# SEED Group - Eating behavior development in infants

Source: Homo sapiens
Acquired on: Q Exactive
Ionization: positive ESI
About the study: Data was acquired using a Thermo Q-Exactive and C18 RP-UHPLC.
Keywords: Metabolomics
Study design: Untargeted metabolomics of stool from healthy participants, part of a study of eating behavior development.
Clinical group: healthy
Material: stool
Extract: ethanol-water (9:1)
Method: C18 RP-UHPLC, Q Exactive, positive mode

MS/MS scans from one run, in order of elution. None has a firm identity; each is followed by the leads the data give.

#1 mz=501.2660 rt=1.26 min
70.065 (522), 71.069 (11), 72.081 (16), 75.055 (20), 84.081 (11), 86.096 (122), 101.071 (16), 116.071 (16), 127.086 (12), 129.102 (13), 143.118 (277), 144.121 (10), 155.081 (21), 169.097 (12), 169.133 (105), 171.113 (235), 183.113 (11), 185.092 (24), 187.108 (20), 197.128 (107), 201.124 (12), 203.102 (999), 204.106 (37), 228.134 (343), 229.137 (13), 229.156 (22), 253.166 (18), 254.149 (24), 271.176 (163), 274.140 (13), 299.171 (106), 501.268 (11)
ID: Low-mass fragments fit 86.096 C5H12N+, 70.065 C4H8N+. Often a marker: 70.065 (proline immonium); isomers are possible. No confident formula. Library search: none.

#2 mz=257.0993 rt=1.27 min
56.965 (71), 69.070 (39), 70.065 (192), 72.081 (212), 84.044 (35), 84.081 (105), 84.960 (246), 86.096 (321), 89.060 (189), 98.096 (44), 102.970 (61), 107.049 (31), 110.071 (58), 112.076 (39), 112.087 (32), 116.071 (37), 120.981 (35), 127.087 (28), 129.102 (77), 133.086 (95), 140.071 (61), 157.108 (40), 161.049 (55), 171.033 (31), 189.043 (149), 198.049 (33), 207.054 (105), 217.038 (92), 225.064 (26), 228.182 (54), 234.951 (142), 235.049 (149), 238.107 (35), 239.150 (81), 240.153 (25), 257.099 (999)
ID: Low-mass fragments fit 116.071 C5H10NO2+, 98.096 C6H12N+, 89.060 C4H9O2+, 86.096 C5H12N+, 84.081 C5H10N+, 84.044 C4H6NO+, 72.081 C4H10N+, 70.065 C4H8N+, 69.070 C5H9+. Often a marker: 89.060 (polyethylene glycol unit), 86.096 (leucine or isoleucine immonium), 84.081 (lysine or pipecolate immonium); isomers are possible. No confident formula. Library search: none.

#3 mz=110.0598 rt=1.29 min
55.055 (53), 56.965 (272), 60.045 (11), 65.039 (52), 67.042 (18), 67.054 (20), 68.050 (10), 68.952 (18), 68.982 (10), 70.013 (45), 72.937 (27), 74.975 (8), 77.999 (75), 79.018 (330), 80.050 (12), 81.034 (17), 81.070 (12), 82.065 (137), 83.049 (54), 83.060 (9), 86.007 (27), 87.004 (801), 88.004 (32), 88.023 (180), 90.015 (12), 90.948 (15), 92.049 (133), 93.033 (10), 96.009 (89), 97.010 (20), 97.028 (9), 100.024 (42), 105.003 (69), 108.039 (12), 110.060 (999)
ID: Best ion formula, uncertain: C6H8NO+. A better scan would help confirm this.

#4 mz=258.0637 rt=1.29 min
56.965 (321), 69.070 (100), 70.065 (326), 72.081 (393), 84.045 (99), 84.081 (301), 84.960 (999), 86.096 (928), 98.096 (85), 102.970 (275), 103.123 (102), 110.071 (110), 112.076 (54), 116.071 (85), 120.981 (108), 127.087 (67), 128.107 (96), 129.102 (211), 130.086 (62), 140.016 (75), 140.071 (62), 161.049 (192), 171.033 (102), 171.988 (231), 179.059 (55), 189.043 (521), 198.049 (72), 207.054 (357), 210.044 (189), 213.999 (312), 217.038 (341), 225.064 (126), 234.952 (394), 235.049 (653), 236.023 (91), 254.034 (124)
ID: Likely calcium adduct ion: CaC9H16NO5+. (p = 0.54)

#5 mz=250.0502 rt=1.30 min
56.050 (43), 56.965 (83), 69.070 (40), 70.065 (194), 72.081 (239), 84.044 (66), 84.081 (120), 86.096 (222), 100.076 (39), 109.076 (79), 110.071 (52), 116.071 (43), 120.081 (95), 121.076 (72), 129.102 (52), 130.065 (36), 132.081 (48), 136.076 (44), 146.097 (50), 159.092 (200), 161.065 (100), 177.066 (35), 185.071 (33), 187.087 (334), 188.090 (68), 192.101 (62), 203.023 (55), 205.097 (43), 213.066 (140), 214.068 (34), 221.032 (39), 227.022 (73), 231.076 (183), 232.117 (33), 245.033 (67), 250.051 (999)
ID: Low-mass fragments fit 121.076 C7H9N2+, 116.071 C5H10NO2+, 109.076 C6H9N2+, 86.096 C5H12N+, 84.081 C5H10N+, 84.044 C4H6NO+, 72.081 C4H10N+, 70.065 C4H8N+, 69.070 C5H9+, 56.050 C3H6N+. Often a marker: 86.096 (leucine or isoleucine immonium), 84.081 (lysine or pipecolate immonium), 84.044 (glutamate or glutamine fragment); isomers are possible. No confident formula. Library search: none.

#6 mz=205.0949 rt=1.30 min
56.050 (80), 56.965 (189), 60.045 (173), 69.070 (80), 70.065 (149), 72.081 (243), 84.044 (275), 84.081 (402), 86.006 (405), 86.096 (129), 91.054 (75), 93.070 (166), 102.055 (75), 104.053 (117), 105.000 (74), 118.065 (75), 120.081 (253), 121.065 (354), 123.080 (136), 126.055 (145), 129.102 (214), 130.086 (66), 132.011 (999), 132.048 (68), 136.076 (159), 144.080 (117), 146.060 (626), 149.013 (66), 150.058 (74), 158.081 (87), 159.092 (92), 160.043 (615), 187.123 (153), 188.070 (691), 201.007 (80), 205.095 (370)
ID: Precursor loses NH3 to 188.070. Low-mass fragments fit 144.080 C10H10N+, 136.076 C8H10NO+, 120.081 C8H10N+, 102.055 C4H8NO2+, 93.070 C7H9+, 91.054 C7H7+, 86.096 C5H12N+, 84.081 C5H10N+, 84.044 C4H6NO+, 72.081 C4H10N+, 70.065 C4H8N+, 69.070 C5H9+, 60.045 C2H6NO+, 56.050 C3H6N+. Often a marker: 136.076 (tyrosine immonium), 120.081 (phenylalanine immonium), 84.081 (lysine or pipecolate immonium); isomers are possible. No confident formula. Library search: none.

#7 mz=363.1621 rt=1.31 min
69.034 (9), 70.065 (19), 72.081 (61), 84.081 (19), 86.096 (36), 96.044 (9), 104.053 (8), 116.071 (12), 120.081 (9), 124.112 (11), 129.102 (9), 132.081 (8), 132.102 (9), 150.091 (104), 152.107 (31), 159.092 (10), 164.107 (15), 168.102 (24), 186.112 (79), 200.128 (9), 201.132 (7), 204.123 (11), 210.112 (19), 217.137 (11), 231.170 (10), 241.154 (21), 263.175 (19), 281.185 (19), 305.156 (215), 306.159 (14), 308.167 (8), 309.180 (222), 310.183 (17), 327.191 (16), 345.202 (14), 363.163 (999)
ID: Low-mass fragments fit 164.107 C10H14NO+, 116.071 C5H10NO2+, 86.096 C5H12N+, 84.081 C5H10N+, 72.081 C4H10N+, 70.065 C4H8N+. Often a marker: 86.096 (leucine or isoleucine immonium); isomers are possible. No confident formula. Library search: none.

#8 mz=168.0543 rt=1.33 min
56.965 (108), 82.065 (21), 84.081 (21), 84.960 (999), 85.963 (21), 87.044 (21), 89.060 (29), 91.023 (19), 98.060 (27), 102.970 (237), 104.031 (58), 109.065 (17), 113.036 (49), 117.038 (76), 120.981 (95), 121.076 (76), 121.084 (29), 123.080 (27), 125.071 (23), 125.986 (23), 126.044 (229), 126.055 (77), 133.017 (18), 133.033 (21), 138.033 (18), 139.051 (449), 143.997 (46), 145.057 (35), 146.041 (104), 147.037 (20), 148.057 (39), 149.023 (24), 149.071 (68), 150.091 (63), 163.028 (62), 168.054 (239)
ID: Likely metal adduct ion. (p = 0.57)
